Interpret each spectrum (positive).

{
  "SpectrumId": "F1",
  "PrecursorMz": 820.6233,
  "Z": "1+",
  "peaks": [[184.0511, 100.0], [480.3618, 2.3], [580.4341, 12.3, "C30H63NO7P+"], [635.7776, 3.4], [679.6083, 75.6], [760.5865, 8.4], [761.6183, 3.4]]
}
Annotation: Ion formula probably C48H87NO7P+. RT = 21.4 min

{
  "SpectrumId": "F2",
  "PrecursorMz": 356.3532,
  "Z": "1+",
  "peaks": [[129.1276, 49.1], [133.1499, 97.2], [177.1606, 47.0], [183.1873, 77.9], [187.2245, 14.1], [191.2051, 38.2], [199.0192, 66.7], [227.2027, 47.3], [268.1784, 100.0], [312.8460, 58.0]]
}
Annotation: Ion formula C22H46NO2+; adduct and structure open. Much of the strong signal is not assigned to this ion. RT = 21.4 min

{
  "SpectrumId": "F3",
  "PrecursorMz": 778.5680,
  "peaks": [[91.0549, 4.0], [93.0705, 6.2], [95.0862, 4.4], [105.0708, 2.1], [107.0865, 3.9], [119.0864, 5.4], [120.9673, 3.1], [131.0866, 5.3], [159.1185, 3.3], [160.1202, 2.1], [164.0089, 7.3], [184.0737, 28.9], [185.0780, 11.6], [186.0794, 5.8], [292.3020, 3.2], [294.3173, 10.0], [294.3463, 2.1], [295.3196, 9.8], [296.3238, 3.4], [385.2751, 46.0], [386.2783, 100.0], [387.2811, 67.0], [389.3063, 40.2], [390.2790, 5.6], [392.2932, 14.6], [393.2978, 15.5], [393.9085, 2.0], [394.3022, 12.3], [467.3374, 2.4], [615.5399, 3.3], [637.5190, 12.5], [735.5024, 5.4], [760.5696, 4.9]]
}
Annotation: Ion formula probably C45H79NO7P+. The selected precursor is its M+2 isotope peak. RT = 21.6 min

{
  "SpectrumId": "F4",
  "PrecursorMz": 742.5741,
  "peaks": [[146.9824, 20.0, "C2H5NaO4P+"], [537.5264, 34.9, "C35H69O3+"], [559.5084, 9.7, "C35H68NaO3+"], [683.5016, 100.0, "C37H73NaO7P+ (loss of C3H9N)"], [742.5751, 30.6, "C40H82NNaO7P+ (precursor)"]]
}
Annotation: Ion C40H82NNaO7P+, likely [M+Na]+ of C40H82NO7P; structure open. Class: Glycerophospholipids. Estimated probability 0.95. RT = 21.7 min

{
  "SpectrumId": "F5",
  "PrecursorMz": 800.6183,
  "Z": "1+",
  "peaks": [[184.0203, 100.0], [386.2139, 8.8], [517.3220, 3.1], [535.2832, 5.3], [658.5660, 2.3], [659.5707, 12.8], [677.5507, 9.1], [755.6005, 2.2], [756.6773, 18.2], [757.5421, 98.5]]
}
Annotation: Ion formula probably C45H87NO8P+. A better scan would help confirm this. Much of the strong signal is not assigned to this ion. RT = 21.8 min

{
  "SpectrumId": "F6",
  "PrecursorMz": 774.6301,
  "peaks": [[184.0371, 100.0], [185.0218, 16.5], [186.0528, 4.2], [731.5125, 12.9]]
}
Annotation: Ion formula probably C44H87NO7P+. The selected precursor is its M+2 isotope peak. Estimated probability 0.51. RT = 21.8 min

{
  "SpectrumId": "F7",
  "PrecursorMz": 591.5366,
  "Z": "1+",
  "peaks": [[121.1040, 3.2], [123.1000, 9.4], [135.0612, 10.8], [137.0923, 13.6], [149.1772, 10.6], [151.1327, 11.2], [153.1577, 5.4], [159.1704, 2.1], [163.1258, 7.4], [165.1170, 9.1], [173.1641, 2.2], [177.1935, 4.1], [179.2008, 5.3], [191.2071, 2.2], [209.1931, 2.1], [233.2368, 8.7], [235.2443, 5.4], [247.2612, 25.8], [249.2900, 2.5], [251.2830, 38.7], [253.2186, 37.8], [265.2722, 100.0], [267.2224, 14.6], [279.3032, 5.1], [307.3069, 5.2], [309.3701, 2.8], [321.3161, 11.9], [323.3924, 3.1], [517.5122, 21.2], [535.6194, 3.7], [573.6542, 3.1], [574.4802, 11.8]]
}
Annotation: Ion formula probably C38H71O4+. Much of the strong signal is not assigned to this ion. RT = 21.9 min

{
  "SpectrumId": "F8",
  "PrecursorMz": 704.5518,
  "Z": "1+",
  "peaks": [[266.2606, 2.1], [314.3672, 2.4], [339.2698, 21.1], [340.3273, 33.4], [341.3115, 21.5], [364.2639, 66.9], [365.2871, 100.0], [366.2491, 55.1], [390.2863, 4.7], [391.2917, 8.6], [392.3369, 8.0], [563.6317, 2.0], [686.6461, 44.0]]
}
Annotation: Ion formula probably C39H77NO7P+. The selected precursor is its M+2 isotope peak. Estimated probability 0.71. RT = 21.9 min

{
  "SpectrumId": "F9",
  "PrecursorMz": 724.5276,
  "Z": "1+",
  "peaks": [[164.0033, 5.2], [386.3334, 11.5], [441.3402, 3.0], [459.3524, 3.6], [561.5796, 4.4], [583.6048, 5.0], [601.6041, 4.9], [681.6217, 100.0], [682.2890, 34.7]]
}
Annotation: Ion formula C39H76NNaO7P+; adduct and structure open. A better scan would help confirm this. Much of the strong signal is not assigned to this ion. RT = 21.9 min

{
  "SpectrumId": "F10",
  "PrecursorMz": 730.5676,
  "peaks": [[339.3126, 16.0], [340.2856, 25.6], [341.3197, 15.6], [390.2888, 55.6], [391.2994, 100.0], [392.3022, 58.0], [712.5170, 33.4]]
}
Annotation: Ion formula probably C41H79NO7P+. The selected precursor is its M+2 isotope peak. RT = 22.0 min

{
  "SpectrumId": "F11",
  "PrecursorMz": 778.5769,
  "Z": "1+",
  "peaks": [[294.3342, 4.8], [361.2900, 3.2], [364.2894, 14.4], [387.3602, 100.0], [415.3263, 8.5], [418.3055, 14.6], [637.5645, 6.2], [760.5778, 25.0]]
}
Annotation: Ion formula C45H81NO7P+; adduct and structure open. A better scan would help confirm this. RT = 22.1 min

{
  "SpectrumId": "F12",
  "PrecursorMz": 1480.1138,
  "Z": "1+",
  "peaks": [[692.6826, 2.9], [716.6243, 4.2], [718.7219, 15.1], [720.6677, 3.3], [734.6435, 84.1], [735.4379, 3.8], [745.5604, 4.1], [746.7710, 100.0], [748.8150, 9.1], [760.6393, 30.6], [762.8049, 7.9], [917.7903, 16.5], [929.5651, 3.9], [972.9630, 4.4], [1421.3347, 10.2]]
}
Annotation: Ion formula probably C84H157N2O14P2+. This ion alone may not settle the call. Much of the strong signal is not assigned to this ion. RT = 22.1 min

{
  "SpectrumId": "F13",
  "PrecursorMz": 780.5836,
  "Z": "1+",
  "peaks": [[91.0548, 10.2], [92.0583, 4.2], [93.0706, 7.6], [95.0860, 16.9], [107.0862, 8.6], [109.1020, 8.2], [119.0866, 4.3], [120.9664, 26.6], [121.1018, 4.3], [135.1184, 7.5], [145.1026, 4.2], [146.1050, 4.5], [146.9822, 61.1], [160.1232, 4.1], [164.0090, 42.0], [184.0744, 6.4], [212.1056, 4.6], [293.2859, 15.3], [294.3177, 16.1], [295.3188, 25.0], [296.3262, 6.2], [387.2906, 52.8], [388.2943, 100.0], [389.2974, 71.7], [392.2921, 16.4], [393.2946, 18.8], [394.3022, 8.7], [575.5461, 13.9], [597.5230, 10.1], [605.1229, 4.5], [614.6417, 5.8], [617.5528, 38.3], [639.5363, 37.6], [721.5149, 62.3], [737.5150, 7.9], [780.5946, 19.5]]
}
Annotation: Small ions: 109.1020 C8H13+, 107.0862 C8H11+, 95.0860 C7H11+, 93.0706 C7H9+, 91.0548 C7H7+. Formula: undetermined. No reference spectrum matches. RT = 22.1 min

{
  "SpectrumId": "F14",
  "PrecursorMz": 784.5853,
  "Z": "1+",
  "peaks": [[146.9824, 100.0, "C2H5NaO4P+"], [184.0742, 6.1], [441.2397, 4.5, "C21H39NaO6P+"], [579.5374, 44.3, "C37H71O4+"], [601.5193, 52.1], [725.5123, 22.3, "C39H75NaO8P+ (loss of C3H9N)"], [784.5862, 10.1, "C42H84NNaO8P+ (precursor)"]]
}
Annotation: Ion formula probably C42H84NNaO8P+. Class: Glycerophospholipids. Estimated probability 0.63. RT = 22.1 min

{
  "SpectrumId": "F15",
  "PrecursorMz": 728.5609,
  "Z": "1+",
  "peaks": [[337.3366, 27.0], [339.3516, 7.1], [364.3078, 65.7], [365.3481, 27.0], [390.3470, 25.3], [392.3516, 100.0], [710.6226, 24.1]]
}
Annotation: Ion formula probably C41H79NO7P+. A better scan would help confirm this. RT = 22.3 min

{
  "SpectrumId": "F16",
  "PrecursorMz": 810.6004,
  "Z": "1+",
  "peaks": [[146.9825, 100.0, "C2H5NaO4P+"], [265.2539, 2.4], [467.2555, 4.9, "C23H41NaO6P+"], [605.5533, 44.8, "C39H73O4+"], [627.5353, 70.7], [751.5281, 26.4, "C41H77NaO8P+ (loss of C3H9N)"], [810.6019, 11.2, "C44H86NNaO8P+ (precursor)"]]
}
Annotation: Ion formula probably C44H86NNaO8P+. A better scan would help confirm this. Estimated probability 0.86. RT = 22.3 min

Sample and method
Organism: Homo sapiens
MS platform: LTQ Orbitrap Velos
Sample metadata: time: 48 h; material: cells; strain: HEK293T; treatment: viral protein orf9c plasmid
Project: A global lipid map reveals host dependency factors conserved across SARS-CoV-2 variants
